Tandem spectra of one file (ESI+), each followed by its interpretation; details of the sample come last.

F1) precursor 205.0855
m/z=121.0234; intensity=72 / m/z=149.0222; intensity=1000; annotation=C8H5O3+ (C4H8 lost) / m/z=169.9611; intensity=43
Likely formula C12H12O3 ([M+H]+, ion C12H13O3+). Estimated probability 0.77. Elutes at 3.2 min.

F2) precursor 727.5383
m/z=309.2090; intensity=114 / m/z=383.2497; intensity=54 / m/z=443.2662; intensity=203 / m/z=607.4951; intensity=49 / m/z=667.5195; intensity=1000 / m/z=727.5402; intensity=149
Neutral losses: C2H4O2 to 667.5195. Candidate ion formulas, none certain: C40H76N2O7P+ (score 0.17, explains 100%). Elutes at 3.2 min.

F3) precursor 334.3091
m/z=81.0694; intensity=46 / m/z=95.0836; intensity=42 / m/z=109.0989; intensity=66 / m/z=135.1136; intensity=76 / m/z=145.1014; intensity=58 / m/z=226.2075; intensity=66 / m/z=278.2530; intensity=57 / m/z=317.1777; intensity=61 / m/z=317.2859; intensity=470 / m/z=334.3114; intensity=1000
Tentative composition C22H40NO+. Elutes at 3.2 min.

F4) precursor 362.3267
m/z=253.2524; intensity=188; annotation=C17H33O+ (C3H11NO3 lost) / m/z=271.2641; intensity=42; annotation=C17H35O2+ (C3H9NO2 lost) / m/z=327.2888; intensity=1000; annotation=C20H39O3+ (H2O + NH3 lost) / m/z=345.2996; intensity=647; annotation=C20H41O4+ (NH3 lost) / m/z=362.3257; intensity=205; annotation=precursor
Probably MG 17:0, C20H40O4, as [M+NH4]+. Estimated probability 0.83. Elutes at 3.3 min.

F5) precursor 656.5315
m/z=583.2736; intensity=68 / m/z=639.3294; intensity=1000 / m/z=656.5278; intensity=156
Tentative composition C34H74NO10+. A better scan would help confirm this. Some main peaks are unassigned, so the spectrum may be mixed. Elutes at 3.3 min.

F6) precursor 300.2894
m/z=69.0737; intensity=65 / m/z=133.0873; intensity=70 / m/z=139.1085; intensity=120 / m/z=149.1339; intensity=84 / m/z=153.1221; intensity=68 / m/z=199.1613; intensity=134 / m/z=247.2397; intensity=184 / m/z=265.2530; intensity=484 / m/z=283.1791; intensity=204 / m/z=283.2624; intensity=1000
Neutral losses: NH3 to 283.2624, H2O + NH3 to 265.2530. Candidate ion formulas, none certain: C18H38NO2+ (score 0.80, explains 37%). If right, neutral C18H37NO2, [M+H]+. Assuming C18H38NO2+: peaks explained: 283.2624 C18H35O2+, 265.2530 C18H33O+. Elutes at 3.4 min.

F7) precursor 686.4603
m/z=149.0227; intensity=211; annotation=C8H5O3+ / m/z=167.0323; intensity=49 / m/z=205.0867; intensity=69; annotation=C12H13O3+ / m/z=279.1586; intensity=287; annotation=C16H23O4+ / m/z=391.2829; intensity=1000; annotation=C24H39O4+ / m/z=686.4631; intensity=92; annotation=precursor
Tentative composition C40H64NO8+. Another ion of the same compound would help confirm this. Estimated probability 0.53. Elutes at 3.4 min.

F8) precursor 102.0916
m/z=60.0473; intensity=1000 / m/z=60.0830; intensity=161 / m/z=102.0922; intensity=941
Tentative composition C5H12NO+. Elutes at 3.4 min.

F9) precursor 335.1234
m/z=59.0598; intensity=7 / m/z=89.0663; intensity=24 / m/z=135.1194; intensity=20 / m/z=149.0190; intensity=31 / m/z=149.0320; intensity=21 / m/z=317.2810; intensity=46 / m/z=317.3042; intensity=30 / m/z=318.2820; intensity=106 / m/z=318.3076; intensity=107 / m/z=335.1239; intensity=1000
Tentative composition C19H20NaO4+. Another ion of the same compound would help confirm this. Elutes at 3.4 min.

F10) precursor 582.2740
m/z=279.1125; intensity=57 / m/z=453.1241; intensity=53; annotation=C21H27O7P2+ (C8H19N lost) / m/z=509.1837; intensity=219; annotation=C25H35O7P2+ (C4H11N lost) / m/z=565.2460; intensity=1000; annotation=C29H43O7P2+ (NH3 lost) / m/z=582.2762; intensity=182; annotation=precursor
Tentative composition C29H46NO7P2+. Estimated probability 0.59. Elutes at 3.4 min.

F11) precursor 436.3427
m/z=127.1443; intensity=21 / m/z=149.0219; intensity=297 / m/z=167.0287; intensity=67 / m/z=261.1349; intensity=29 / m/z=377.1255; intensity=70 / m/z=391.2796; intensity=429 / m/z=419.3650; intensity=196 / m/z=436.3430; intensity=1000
Ion formula C26H46NO4+; adduct and structure open. A better scan would help confirm this. Elutes at 3.5 min.

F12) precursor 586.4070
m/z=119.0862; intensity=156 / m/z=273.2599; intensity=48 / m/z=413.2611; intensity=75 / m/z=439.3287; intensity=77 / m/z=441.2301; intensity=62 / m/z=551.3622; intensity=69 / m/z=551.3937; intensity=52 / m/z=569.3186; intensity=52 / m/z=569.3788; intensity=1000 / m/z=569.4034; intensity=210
Neutral losses: NH3 to 569.3788. By mass alone: 119.0862 C9H11+. Elutes at 3.5 min.

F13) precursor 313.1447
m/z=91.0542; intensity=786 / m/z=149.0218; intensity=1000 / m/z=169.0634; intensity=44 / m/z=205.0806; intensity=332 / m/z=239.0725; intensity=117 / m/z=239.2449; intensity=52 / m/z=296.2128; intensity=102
Tentative composition C19H21O4+. This spectrum alone may not be enough to confirm it. Elutes at 3.5 min.

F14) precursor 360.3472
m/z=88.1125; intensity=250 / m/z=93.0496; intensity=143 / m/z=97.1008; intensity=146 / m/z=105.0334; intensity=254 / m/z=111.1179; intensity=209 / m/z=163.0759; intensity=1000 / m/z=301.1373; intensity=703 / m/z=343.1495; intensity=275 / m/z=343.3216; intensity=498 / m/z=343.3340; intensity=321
Neutral losses: NH3 to 343.3216. By mass alone: 97.1008 C7H13+, 88.1125 C5H14N+. Elutes at 3.5 min.

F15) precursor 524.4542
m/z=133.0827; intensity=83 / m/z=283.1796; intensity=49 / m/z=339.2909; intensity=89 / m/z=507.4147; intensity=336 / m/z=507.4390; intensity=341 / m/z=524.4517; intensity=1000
Tentative composition C28H62NO7+. A better scan would help confirm this. Elutes at 3.5 min.

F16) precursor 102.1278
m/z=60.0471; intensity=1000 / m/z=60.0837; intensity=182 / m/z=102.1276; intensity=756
Tentative composition C6H16N+. Elutes at 3.6 min.

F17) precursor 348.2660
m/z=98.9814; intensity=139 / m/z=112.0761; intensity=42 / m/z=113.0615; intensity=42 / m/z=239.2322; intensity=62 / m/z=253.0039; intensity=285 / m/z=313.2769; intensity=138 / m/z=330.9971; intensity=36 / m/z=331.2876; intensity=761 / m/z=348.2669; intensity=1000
Tentative composition C20H39KNO+. Another ion of the same compound would help confirm this. Elutes at 3.6 min.

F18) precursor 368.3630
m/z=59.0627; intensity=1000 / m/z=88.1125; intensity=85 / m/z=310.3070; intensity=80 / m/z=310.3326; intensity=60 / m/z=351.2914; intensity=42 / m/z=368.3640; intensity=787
Tentative composition C22H46N3O+. Another ion of the same compound would help confirm this. Elutes at 3.6 min.

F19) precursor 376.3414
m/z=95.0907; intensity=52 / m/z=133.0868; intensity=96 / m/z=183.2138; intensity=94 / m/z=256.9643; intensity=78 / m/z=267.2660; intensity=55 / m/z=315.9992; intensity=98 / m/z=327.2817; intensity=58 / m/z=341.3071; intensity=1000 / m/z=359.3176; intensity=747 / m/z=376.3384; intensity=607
Ion formula C21H46NO4+; adduct and structure open. A better scan would help confirm this. Elutes at 3.6 min.

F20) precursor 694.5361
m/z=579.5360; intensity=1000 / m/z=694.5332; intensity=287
Tentative composition C37H77NO8P+. A better scan would help confirm this. Elutes at 3.6 min.

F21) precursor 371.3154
m/z=59.0623; intensity=168 / m/z=71.0896; intensity=64 / m/z=101.0594; intensity=87; annotation=C5H9O2+ / m/z=111.0431; intensity=244; annotation=C6H7O2+ / m/z=129.0539; intensity=645; annotation=C6H9O3+ / m/z=147.0629; intensity=188 / m/z=241.1814; intensity=253 / m/z=310.3095; intensity=107 / m/z=311.3186; intensity=214 / m/z=371.3153; intensity=1000; annotation=precursor
Ion formula C22H43O4+; adduct and structure open. A better scan would help confirm this. Estimated probability 0.96. Elutes at 3.6 min.

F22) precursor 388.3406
m/z=71.0898; intensity=46 / m/z=101.0596; intensity=84; annotation=C5H9O2+ / m/z=111.0450; intensity=112; annotation=C6H7O2+ / m/z=129.0538; intensity=363; annotation=C6H9O3+ / m/z=147.0645; intensity=87; annotation=C6H11O4+ / m/z=241.1798; intensity=140 / m/z=259.1908; intensity=167; annotation=C14H27O4+ (C8H19N lost) / m/z=371.3148; intensity=1000; annotation=C22H43O4+ (NH3 lost)
[M+NH4]+ of C22H42O4, probably Di(2-ethylhexyl) adipate, CCCCC(CC)COC(=O)CCCCC(=O)OCC(CC)CCCC. Likely class: Fatty Acyls. Estimated probability 0.85. Elutes at 3.6 min.
Structure candidates for C22H42O4 [M+NH4]+, most likely first: Di(2-ethylhexyl) adipate, CCCCC(CC)COC(=O)CCCCC(=O)OCC(CC)CCCC: 0.85; Dioctyl adipate, CCCCCCCCOC(=O)CCCCC(=O)OCCCCCCCC: 0.07; none of these: 0.08

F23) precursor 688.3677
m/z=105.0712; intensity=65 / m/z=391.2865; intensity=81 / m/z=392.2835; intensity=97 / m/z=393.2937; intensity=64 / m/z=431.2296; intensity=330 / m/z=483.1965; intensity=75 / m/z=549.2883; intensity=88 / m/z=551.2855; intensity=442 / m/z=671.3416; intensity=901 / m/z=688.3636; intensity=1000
Neutral losses: NH3 to 671.3416. Elutes at 3.6 min.

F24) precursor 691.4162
m/z=301.1405; intensity=272; annotation=C16H22NaO4+ / m/z=413.2644; intensity=1000; annotation=C24H38NaO4+ / m/z=691.4203; intensity=374; annotation=precursor
Tentative composition C40H60NaO8+. A better scan would help confirm this. Estimated probability 0.85. Elutes at 3.6 min.

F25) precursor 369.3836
m/z=58.0676; intensity=16 / m/z=59.0629; intensity=49 / m/z=151.1129; intensity=19 / m/z=301.1402; intensity=54 / m/z=309.2004; intensity=36 / m/z=310.3125; intensity=59 / m/z=324.3278; intensity=296; annotation=C21H42NO+ (C2H7N lost) / m/z=324.3594; intensity=19 / m/z=351.3187; intensity=87 / m/z=369.3827; intensity=1000; annotation=precursor
Likely formula C23H48N2O ([M+H]+, ion C23H49N2O+). Estimated probability 0.81. Elutes at 3.7 min.
Structure candidates for C23H48N2O [M+H]+, most likely first: Stearamidopropyl dimethylamine, CCCCCCCCCCCCCCCCCC(=O)NCCCN(C)C: 0.46; N-[3-(dimethylamino)propyl]-16-methylheptadecanamide, CC(C)CCCCCCCCCCCCCCC(=O)NCCCN(C)C: 0.18; N-[1-(dimethylamino)propan-2-yl]octadecanamide, CCCCCCCCCCCCCCCCCC(=O)NC(C)CN(C)C: 0.07; N-[3-(ethylamino)propyl]octadecanamide, CCCCCCCCCCCCCCCCCC(=O)NCCCNCC: 0.03; none of these: 0.26

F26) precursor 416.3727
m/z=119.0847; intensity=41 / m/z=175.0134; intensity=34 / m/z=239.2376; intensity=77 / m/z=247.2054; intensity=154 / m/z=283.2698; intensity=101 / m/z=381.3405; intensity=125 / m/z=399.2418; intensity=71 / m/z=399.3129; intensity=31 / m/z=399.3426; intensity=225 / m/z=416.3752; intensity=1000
Tentative composition C24H50NO4+. A better scan would help confirm this. Elutes at 3.7 min.

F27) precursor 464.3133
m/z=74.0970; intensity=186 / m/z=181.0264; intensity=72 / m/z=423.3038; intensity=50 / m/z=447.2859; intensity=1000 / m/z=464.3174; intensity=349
Neutral losses: NH3 to 447.2859. Candidate ion formulas, none certain: C23H47NO6P+ (score 0.67, explains 66%); C25H42N3O5+ (score 0.15, explains 66%). Assuming C23H47NO6P+: fragments: 447.2859 C23H44O6P+, 181.0264 C5H10O5P+, 74.0970 C4H12N+. Elutes at 3.7 min.

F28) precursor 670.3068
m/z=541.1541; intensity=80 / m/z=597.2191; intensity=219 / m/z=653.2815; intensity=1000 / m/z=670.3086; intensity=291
Neutral losses: NH3 to 653.2815. Candidate ion formulas, none certain: C32H48NO14+ (score 0.56, explains 87%). If right, neutral C32H44O14, [M+NH4]+. Assuming C32H48NO14+: main product ions: 653.2815 C32H45O14+, 597.2191 C28H37O14+, 541.1541 C24H29O14+. Elutes at 3.7 min.

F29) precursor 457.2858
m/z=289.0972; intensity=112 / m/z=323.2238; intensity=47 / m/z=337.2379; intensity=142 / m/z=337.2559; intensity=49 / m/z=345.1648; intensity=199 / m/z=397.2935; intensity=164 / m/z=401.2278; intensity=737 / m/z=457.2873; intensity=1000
Tentative composition C28H42O3P+. A better scan would help confirm this. Elutes at 3.7 min.

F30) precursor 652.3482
m/z=523.1987; intensity=90; annotation=C26H37O7P2+ (C8H19N lost) / m/z=579.2578; intensity=195 / m/z=635.3250; intensity=1000; annotation=C34H53O7P2+ (NH3 lost) / m/z=652.3502; intensity=144; annotation=precursor
Tentative composition C34H56NO7P2+. Estimated probability 0.57. Elutes at 3.8 min.

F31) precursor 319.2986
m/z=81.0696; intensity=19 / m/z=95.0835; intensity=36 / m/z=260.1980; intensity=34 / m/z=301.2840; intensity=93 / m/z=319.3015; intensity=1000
Tentative composition C22H39O+. Another ion of the same compound would help confirm this. Elutes at 3.8 min.

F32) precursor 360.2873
m/z=88.1129; intensity=83; annotation=C5H14N+ / m/z=105.0318; intensity=165 / m/z=105.0701; intensity=228; annotation=C8H9+ / m/z=163.0740; intensity=1000; annotation=C10H11O2+ (C13H27N lost) / m/z=214.9647; intensity=260 / m/z=301.1414; intensity=457 / m/z=343.1016; intensity=137 / m/z=343.1316; intensity=82 / m/z=343.1538; intensity=164 / m/z=360.2854; intensity=395; annotation=precursor
Tentative composition C23H38NO2+. A better scan would help confirm this. Estimated probability 0.71. Elutes at 3.8 min.

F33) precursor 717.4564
m/z=135.0776; intensity=21 / m/z=191.1414; intensity=353 / m/z=410.1748; intensity=25 / m/z=532.2323; intensity=31 / m/z=588.3055; intensity=20; annotation=C34H42N3O6+ (C8H19N lost) / m/z=588.3217; intensity=30 / m/z=644.3556; intensity=20 / m/z=644.3777; intensity=91; annotation=C39H52N2O6+• / m/z=700.4312; intensity=311; annotation=C42H58N3O6+ (NH3 lost) / m/z=717.4618; intensity=1000; annotation=precursor
Tentatively Antioxidant TH-1790, Cc1cc(C(C)(C)C)c(O)c(C)c1Cn1c(=O)n(Cc2c(C)cc(C(C)(C)C)c(O)c2C)c(=O)n(Cc2c(C)cc(C(C)(C)C)c(O)c2C)c1=O (C42H57N3O6, [M+NH4]+). Likely class: Benzene and substituted derivatives. Estimated probability 0.64. Elutes at 3.9 min.
Structure candidates for C42H57N3O6 [M+NH4]+, most likely first: Antioxidant TH-1790, Cc1cc(C(C)(C)C)c(O)c(C)c1Cn1c(=O)n(Cc2c(C)cc(C(C)(C)C)c(O)c2C)c(=O)n(Cc2c(C)cc(C(C)(C)C)c(O)c2C)c1=O: 0.64; none of these: 0.36

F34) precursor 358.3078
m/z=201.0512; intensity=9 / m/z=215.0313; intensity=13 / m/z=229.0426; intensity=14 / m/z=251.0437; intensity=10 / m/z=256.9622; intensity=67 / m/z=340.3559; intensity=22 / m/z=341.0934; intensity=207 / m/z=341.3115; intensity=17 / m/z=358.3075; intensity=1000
Tentative composition C22H41NNaO+. Another ion of the same compound would help confirm this. Elutes at 3.9 min.

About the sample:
Sample metadata: run type: pooled QC
Study: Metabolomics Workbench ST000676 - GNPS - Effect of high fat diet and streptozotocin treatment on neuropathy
